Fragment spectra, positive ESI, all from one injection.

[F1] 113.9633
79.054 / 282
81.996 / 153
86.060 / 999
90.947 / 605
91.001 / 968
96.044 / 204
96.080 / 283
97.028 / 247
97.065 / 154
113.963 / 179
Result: No annotation. Elutes at 250 s.

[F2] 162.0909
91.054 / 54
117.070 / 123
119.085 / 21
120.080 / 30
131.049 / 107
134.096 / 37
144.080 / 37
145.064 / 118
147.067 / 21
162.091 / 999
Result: Tentatively N-methyl-3-phenylprop-2-enamide, CNC(=O)C=Cc1ccccc1 (C10H11NO, [M+H]+). This scan alone may not settle the call. (p = 0.69). Elutes at 157 s.
Possible structures for C10H11NO [M+H]+ (probability): 69% N-methyl-3-phenylprop-2-enamide, CNC(=O)C=Cc1ccccc1; 31% none of these
Assigned peaks: m/z 162.091 C10H12NO+ precursor; m/z 145.064 C10H9O+ (loss of NH3); m/z 144.080 C10H10N+ (loss of H2O); m/z 134.096 C9H12N+ (loss of CO); m/z 131.049 C9H7O+ (loss of CH5N); m/z 120.080 C8H10N+ (loss of C2H2O); m/z 119.085 C9H11+ (loss of HNCO); m/z 117.070 C9H9+ (loss of CH3NO); m/z 91.054 C7H7+ (loss of C3H5NO)

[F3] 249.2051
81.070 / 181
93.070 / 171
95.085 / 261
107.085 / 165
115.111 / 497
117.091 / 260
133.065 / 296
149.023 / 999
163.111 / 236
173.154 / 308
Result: Fragments with one fitting formula: 173.154 C10H21O2+, 117.091 C6H13O2+, 115.111 C7H15O+. Elutes at 226 s.

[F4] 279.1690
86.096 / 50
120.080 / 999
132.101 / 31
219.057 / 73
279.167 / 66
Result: [M+H]+ of C15H22N2O3; a weak lead is H-Phe-Leu-OH, CC(C)CC(NC(=O)C(N)Cc1ccccc1)C(=O)O or something close to it. (p = 0.54). Elutes at 154 s.
Assigned peaks: m/z 279.167 C15H23N2O3+ precursor; m/z 120.080 C8H10N+; m/z 86.096 C5H12N+

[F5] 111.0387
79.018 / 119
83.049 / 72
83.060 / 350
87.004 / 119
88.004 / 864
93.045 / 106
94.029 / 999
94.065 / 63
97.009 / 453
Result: No annotation. Elutes at 251 s.

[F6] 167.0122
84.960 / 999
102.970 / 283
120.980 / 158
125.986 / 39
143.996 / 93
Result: Reads as inorganic or metal-containing ion. (p = 0.80). Elutes at 242 s.

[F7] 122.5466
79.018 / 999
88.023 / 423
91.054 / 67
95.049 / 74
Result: Not annotated. Elutes at 252 s.

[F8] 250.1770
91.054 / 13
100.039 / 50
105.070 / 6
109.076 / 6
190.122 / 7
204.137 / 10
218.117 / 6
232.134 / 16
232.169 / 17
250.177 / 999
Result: C13H25NNaO2+; most likely C13H25NO2 as [M+Na]+. No structure assigned. Another ion of the same compound would help confirm this. (p = 0.77). Elutes at 227 s.
Assigned peaks: m/z 250.177 C13H25NNaO2+ precursor; m/z 105.070 C8H9+; m/z 100.039 C4H6NO2+; m/z 91.054 C7H7+

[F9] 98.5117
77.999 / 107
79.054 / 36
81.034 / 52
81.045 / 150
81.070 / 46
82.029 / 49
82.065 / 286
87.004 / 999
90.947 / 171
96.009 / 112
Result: No annotation. Elutes at 239 s.

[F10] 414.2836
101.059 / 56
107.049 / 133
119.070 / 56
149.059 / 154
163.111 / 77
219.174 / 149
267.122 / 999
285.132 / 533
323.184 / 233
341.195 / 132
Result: Ion formula C22H40NO6+; adduct and structure open. Some main peaks are unassigned, so the spectrum may be mixed. Elutes at 257 s.

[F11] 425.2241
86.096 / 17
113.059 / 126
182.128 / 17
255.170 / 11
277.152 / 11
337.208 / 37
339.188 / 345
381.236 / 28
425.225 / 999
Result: C19H34N2NaO7+; most likely C19H34N2O7 as [M+Na]+. No structure assigned. Class: Carboxylic acids and derivatives. (p = 0.88). Elutes at 225 s.
Possible structures for C19H34N2O7 [M+Na]+ (probability): 11% C=C(C)C(=O)OCCOC(=O)NCC(C)(C)CC(C)CCNC(=O)OCCO; 9% C=C(C)C(=O)OCCOC(=O)NCCC(C)CC(C)(C)CNC(=O)OCCO; 7% C=C(C)C(=O)OCCOC(=O)NCC(C)CC(C)(C)CCNC(=O)OCCO (in silico); 6% C=C(C)C(=O)OCCOC(=O)NCCC(C)(C)CC(C)CNC(=O)OCCO (in silico); 67% none of these
Assigned peaks: m/z 425.225 C19H34N2NaO7+ precursor; m/z 381.236 C18H34N2NaO5+ (loss of CO2); m/z 339.188 C15H28N2NaO5+ (loss of C4H6O2); m/z 337.208 C16H30N2NaO4+ (loss of C3H4O3); m/z 113.059 C6H9O2+; m/z 86.096 C5H12N+

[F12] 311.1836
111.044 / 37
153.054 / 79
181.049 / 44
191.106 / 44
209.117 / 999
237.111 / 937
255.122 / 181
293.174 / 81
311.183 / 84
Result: C17H27O5+; most likely C17H26O5 as [M+H]+. No structure assigned. (p = 0.83). Elutes at 252 s.
Assigned peaks: m/z 311.183 C17H27O5+ precursor; m/z 293.174 C17H25O4+ (loss of H2O); m/z 255.122 C13H19O5+ (loss of C4H8); m/z 237.111 C13H17O4+ (loss of C4H10O); m/z 209.117 C12H17O3+; m/z 191.106 C12H15O2+; m/z 181.049 C9H9O4+; m/z 153.054 C8H9O3+

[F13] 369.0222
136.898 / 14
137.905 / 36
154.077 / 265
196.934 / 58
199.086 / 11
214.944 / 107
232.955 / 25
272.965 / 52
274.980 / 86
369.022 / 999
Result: Reads as inorganic or metal-containing ion. (p = 0.80). Elutes at 229 s.

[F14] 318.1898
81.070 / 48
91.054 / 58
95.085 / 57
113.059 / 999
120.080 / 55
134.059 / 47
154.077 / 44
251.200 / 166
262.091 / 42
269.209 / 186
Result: Fragments with one fitting formula: 120.080 C8H10N+, 113.059 C6H9O2+, 95.085 C7H11+, 91.054 C7H7+. Formula candidates: C15H28NO6+ (score 0.21, explains 66%). Elutes at 237 s.

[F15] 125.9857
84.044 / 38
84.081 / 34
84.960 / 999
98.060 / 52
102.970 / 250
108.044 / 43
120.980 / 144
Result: Reads as calcium adduct ion (CaC3H4NO2+). (p = 0.65). Elutes at 246 s.

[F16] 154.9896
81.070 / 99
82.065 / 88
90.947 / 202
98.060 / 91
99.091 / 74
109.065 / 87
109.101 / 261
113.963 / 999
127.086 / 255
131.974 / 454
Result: Reads as inorganic or metal-containing ion. (p = 0.80). Elutes at 243 s.

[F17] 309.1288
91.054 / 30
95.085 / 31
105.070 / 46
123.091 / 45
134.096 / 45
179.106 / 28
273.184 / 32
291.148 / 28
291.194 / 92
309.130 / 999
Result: Fragments with one fitting formula: 105.070 C8H9+, 95.085 C7H11+, 91.054 C7H7+. Elutes at 238 s.

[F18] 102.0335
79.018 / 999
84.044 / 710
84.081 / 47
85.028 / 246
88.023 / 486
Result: Best ion formula, uncertain: C7H4N+. Another ion of the same compound would help confirm this. Some main peaks are unassigned, so the spectrum may be mixed. Elutes at 208 s.

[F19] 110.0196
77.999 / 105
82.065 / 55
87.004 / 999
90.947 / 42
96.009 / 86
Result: Reads as magnesium adduct ion (MgC2H4N3O+). This scan alone may not settle the call. (p = 0.90). Elutes at 243 s.

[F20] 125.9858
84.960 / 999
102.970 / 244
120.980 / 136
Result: Reads as calcium adduct ion (CaC3H4NO2+). (p = 0.65). Elutes at 184 s.

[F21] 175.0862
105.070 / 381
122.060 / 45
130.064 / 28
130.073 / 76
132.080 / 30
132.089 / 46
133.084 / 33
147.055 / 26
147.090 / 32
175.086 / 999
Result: Best ion formula, uncertain: C10H11N2O+. (p = 0.65). Elutes at 168 s.
Assigned peaks: m/z 175.086 C10H11N2O+ precursor; m/z 147.055 C8H7N2O+ (loss of C2H4); m/z 132.080 C9H10N+ (loss of HNCO); m/z 130.064 C9H8N+ (loss of CH3NO); m/z 122.060 C7H8NO+ (loss of C3H3N); m/z 105.070 C8H9+ (loss of C2H2N2O)

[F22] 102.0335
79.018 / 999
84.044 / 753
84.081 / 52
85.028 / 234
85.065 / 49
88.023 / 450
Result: Unknown. Elutes at 186 s.

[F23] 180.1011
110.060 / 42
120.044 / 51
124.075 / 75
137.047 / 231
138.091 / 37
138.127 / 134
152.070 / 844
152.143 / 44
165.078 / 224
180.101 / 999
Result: Tentatively ethyl 4-(methylamino)benzoate, CCOC(=O)c1ccc(NC)cc1 (C10H13NO2, [M+H]+). (p = 0.52). Elutes at 219 s.
Possible structures for C10H13NO2 [M+H]+ (probability): 52% ethyl 4-(methylamino)benzoate, CCOC(=O)c1ccc(NC)cc1; 48% none of these
Assigned peaks: m/z 180.101 C10H14NO2+ precursor; m/z 165.078 C9H11NO2+•; m/z 152.070 C8H10NO2+ (loss of C2H4); m/z 138.091 C8H12NO+ (loss of C2H2O); m/z 137.047 C7H7NO2+•; m/z 124.075 C7H10NO+ (loss of C3H4O); m/z 120.044 C7H6NO+ (loss of C3H8O); m/z 110.060 C6H8NO+ (loss of C4H6O)

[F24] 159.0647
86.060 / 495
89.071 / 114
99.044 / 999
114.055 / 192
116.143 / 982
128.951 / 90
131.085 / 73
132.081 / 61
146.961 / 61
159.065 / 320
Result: C7H11O4+; most likely C7H10O4 as [M+H]+. No structure assigned. Elutes at 170 s.

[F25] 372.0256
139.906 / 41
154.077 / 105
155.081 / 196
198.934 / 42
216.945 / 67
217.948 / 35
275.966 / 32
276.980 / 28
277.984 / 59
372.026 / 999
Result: Reads as inorganic or metal-containing ion. (p = 0.80). Elutes at 244 s.

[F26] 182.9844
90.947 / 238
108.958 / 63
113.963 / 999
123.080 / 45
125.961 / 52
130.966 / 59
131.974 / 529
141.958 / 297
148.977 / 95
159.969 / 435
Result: Reads as iron adduct ion (FeC5H7N2O2+). (p = 0.91). Elutes at 216 s.

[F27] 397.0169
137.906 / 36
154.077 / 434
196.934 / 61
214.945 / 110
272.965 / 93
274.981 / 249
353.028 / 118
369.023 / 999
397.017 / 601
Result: Mass differences fit CO to 369.023, CO2 to 353.028. Formula candidates: C19H14BrN2O3+ (score 0.36, explains 87%). Elutes at 236 s.

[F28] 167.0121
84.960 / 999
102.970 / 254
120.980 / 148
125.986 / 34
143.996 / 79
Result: Reads as inorganic or metal-containing ion. (p = 0.80). Elutes at 200 s.

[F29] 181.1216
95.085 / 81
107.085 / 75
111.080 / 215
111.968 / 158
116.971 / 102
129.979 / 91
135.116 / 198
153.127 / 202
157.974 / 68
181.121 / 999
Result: C11H17O2+; most likely C11H16O2 as [M+H]+. No structure assigned. (p = 0.87). Elutes at 258 s.
Assigned peaks: m/z 181.121 C11H17O2+ precursor; m/z 153.127 C10H17O+ (loss of CO); m/z 135.116 C10H15+ (loss of CH2O2); m/z 111.080 C7H11O+ (loss of C4H6O); m/z 107.085 C8H11+ (loss of C3H6O2); m/z 95.085 C7H11+ (loss of C4H6O2)

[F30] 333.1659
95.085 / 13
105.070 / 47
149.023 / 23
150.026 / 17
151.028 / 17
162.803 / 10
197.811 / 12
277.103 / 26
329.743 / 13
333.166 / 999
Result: Best ion formula, uncertain: C17H26NaO5+. (p = 0.81). Elutes at 252 s.
Assigned peaks: m/z 333.166 C17H26NaO5+ precursor; m/z 277.103 C13H18NaO5+ (loss of C4H8); m/z 149.023 C8H5O3+; m/z 105.070 C8H9+; m/z 95.085 C7H11+

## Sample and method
Source: Homo sapiens
Acquired on: Q Exactive
Method: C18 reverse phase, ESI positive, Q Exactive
Material: tooth powder
Clinical group: no disease reported
Extract: methanol-water (1:1)
Study: phase2 1000 teeth
Tags: Teeth, Stains
